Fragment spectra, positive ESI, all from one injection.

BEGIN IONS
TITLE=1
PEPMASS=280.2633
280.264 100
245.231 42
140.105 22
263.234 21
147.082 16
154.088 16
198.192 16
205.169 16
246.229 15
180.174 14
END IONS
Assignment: Fragments: 263.234 C18H31O+, 180.174 C12H22N+, 140.105 C8H14NO+. Best ion formula, uncertain: C18H34NO+. RT = 371 s

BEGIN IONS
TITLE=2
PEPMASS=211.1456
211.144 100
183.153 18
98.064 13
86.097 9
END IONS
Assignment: Ion C11H19N2O2+, likely [M+H]+ of C11H18N2O2; structure open. RT = 436 s

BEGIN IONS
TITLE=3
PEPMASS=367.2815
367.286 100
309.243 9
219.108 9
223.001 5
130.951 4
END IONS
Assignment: Ion formula C20H40NaO4+; adduct and structure open. This ion alone may not settle the call. RT = 451 s

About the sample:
Mass spectrometer: maXis
Study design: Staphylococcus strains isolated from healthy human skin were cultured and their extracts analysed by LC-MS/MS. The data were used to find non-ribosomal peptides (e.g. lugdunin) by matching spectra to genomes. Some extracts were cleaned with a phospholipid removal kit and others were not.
This injection: run type: blank
Study: Staphylococcus healthy skin isolates
Repository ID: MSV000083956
